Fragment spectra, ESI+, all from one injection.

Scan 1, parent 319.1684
{"masses": [86.0606, 103.0216, 109.0287, 118.0323, 120.0479, 127.0391, 141.0367, 155.0703, 186.0585, 214.0896, 228.0689, 256.0999, 274.1106], "heights": [10, 4, 3, 100, 15, 6, 4, 8, 5, 6, 7, 7, 33], "annotation": ["C4H8NO+", "C4H7OS+", "", "C4H8NOS+", "C4H10NOS+ loss of C10H17NO3", "C6H7O3+ loss of C8H20N2OS", "", "C8H11O3+ loss of C6H16N2OS", "C8H12NO2S+ loss of C6H15NO2", "C10H16NO2S+ loss of C4H11NO2", "", "C12H18NO3S+ loss of C2H9NO", "C12H20NO4S+ loss of C2H7N"]}
Call: Tentative composition C14H27N2O4S+. (p = 0.60). Eluted at 4.2 min.

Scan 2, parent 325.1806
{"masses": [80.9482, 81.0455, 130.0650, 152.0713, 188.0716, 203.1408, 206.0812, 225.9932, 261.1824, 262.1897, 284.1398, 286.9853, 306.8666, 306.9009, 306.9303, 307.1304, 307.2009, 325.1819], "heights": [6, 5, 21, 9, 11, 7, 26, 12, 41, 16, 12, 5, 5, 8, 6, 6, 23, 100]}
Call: By mass alone: 130.0650 C9H8N+. No formula scored well. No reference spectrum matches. Eluted at 3.7 min.

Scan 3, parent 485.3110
{"masses": [79.0549, 81.0704, 91.0547, 109.0651, 119.0857, 137.0596, 151.0752, 155.0703, 161.1324, 163.1482, 179.1433, 189.1263, 207.1378, 225.1480, 243.0531, 243.0876, 265.1404, 287.0518], "heights": [14, 8, 5, 12, 7, 52, 7, 51, 100, 5, 10, 10, 53, 5, 15, 62, 6, 5], "annotation": ["C6H7+", "C6H9+", "C7H7+", "C7H9O+", "C9H11+", "C8H9O2+", "C9H11O2+", "C8H11O3+", "C12H17+", "C12H19+", "C12H19O+", "", "C13H19O2+", "C13H21O3+", "", "", "", ""]}
Call: Tentative composition C26H45O8+. (p = 0.84). Eluted at 4.2 min.

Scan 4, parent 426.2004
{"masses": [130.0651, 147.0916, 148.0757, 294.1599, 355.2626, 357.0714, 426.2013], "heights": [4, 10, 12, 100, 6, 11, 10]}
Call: By mass alone: 147.0916 C9H11N2+. Formula candidates: C21H29N3NaO5+ (score 0.12, explains 68%). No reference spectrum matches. Eluted at 4.0 min.

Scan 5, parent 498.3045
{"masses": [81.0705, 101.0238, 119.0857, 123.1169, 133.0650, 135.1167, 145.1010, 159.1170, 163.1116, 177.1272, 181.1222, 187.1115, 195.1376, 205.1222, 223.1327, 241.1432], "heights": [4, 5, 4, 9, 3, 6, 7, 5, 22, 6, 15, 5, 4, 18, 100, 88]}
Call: By mass alone: 163.1116 C11H15O+, 145.1010 C11H13+, 135.1167 C10H15+, 123.1169 C9H15+. Formula candidates: C26H44NO8+ (score 0.26, explains 100%). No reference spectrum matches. Eluted at 4.4 min.

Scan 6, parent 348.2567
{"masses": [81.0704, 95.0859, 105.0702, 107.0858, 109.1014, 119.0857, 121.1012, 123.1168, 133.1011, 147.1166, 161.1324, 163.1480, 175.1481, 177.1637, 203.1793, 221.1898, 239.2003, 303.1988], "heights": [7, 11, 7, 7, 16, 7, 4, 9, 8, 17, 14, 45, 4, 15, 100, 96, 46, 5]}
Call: Formula candidates: C18H38NO3S+ (score 0.71, explains 100%). The first would be C18H37NO3S as [M+H]+. Assuming C18H38NO3S+: fragments: 303.1988 C16H31O3S+, 239.2003 C15H27O2+, 221.1898 C15H25O+, 203.1793 C15H23+, 177.1637 C13H21+, 163.1480 C12H19+, 161.1324 C12H17+, 147.1166 C11H15+, 133.1011 C10H13+, 123.1168 C9H15+, 121.1012 C9H13+, 119.0857 C9H11+, 109.1014 C8H13+, 107.0858 C8H11+, 105.0702 C8H9+, 95.0859 C7H11+, 81.0704 C6H9+. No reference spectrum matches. Eluted at 3.7 min.

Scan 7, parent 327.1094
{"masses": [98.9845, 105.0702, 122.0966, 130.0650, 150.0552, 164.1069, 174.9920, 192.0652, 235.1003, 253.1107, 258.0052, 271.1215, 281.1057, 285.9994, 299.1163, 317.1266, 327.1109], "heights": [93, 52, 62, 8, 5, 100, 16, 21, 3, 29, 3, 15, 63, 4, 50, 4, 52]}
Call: By mass alone: 164.1069 C10H14NO+, 130.0650 C9H8N+, 122.0966 C8H12N+, 105.0702 C8H9+. Formula candidates: C15H20ClN2O4+ (score 0.21, explains 85%). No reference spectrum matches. Eluted at 4.1 min.

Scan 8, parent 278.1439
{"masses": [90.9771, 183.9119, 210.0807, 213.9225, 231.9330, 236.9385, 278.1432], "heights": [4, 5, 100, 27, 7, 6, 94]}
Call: Neutral losses: C5H8 to 210.0807. No formula scored well. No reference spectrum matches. Eluted at 4.0 min.

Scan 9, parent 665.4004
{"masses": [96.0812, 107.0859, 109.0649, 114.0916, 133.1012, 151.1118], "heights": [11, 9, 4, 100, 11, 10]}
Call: By mass alone: 151.1118 C10H15O+, 133.1012 C10H13+, 114.0916 C6H12NO+, 107.0859 C8H11+, 96.0812 C6H10N+. Formula candidates: C35H57N2O10+ (score 0.33, explains 100%). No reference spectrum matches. Eluted at 4.1 min.

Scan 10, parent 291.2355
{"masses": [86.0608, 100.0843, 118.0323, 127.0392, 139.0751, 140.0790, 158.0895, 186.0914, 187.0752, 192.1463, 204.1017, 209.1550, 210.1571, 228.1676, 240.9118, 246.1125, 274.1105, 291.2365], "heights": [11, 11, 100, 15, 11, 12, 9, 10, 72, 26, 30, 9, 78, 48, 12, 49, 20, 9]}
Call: No formula scored well. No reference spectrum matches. Eluted at 4.2 min.

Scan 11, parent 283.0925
{"masses": [81.0341, 106.9990, 123.0918, 136.0394, 154.0501, 155.0640, 164.0340, 182.0455, 204.1257, 223.0896, 251.1182, 265.1402, 283.0930], "heights": [100, 5, 24, 15, 3, 5, 16, 4, 9, 6, 5, 3, 88], "annotation": ["C5H5O+", "", "C7H11N2+ loss of C5H4O6", "C7H6NO2+ loss of C5H9NO4", "", "", "C8H6NO3+ loss of C4H9NO3", "", "", "", "", "", "C12H15N2O6+ precursor"]}
Call: Ion C12H15N2O6+, likely [M+H]+ of C12H14N2O6; structure open. (p = 0.83). Eluted at 3.9 min.

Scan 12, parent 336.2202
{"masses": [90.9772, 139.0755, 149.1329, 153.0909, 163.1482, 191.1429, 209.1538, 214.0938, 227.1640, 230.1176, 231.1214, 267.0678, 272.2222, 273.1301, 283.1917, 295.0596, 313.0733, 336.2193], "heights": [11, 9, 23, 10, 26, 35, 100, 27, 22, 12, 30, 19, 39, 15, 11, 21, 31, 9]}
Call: By mass alone: 163.1482 C12H19+, 149.1329 C11H17+. Formula candidates: C16H34NO4S+ (score 0.27, explains 51%). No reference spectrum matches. Eluted at 4.5 min.

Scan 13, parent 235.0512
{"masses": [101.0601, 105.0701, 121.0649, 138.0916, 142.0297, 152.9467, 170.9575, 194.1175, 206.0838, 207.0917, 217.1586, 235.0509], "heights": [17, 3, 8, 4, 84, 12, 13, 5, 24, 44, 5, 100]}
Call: By mass alone: 121.0649 C8H9O+. No formula scored well. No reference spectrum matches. Eluted at 4.0 min.

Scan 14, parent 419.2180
{"masses": [85.1017, 96.0812, 114.0916, 149.0233, 419.2174], "heights": [9, 17, 100, 24, 23], "annotation": ["C6H13+", "C6H10N+", "C6H12NO+", "C8H5O3+", "C22H31N2O6+ precursor"]}
Call: Tentatively moxicoumone, Cc1cc(=O)oc2cc(OCCN3CCOCC3)cc(OCCN3CCOCC3)c12 (C22H30N2O6, [M+H]+). (p = 0.57). Eluted at 4.3 min.
Structure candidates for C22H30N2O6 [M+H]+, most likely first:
  moxicoumone, Cc1cc(=O)oc2cc(OCCN3CCOCC3)cc(OCCN3CCOCC3)c12 (0.57)
  none of these (0.43)

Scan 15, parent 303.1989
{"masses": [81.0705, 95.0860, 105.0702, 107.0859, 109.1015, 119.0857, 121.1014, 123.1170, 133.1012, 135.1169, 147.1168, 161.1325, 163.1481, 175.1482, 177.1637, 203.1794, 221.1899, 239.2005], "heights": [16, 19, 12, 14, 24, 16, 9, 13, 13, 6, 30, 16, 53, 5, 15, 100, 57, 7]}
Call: Formula candidates: C16H31O3S+ (score 0.90, explains 97%). Assuming C16H31O3S+: assigned ions: 239.2005 C15H27O2+, 221.1899 C15H25O+, 203.1794 C15H23+, 177.1637 C13H21+, 175.1482 C13H19+, 163.1481 C12H19+, 161.1325 C12H17+, 147.1168 C11H15+, 135.1169 C10H15+, 133.1012 C10H13+, 123.1170 C9H15+, 121.1014 C9H13+, 119.0857 C9H11+, 109.1015 C8H13+, 107.0859 C8H11+, 105.0702 C8H9+, 95.0860 C7H11+, 81.0705 C6H9+. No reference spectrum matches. Eluted at 3.7 min.

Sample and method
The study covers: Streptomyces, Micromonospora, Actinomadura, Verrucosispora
Acquired on: Q Exactive
Study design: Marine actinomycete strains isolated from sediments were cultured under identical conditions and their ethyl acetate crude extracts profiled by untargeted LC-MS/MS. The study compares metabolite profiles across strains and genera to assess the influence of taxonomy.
Medium: medium A1
Method: Q Exactive, C18, positive mode
Strain: PTE-040
Material: bacterial culture crude extract
Time: 7 days
Extract: ethyl acetate
Data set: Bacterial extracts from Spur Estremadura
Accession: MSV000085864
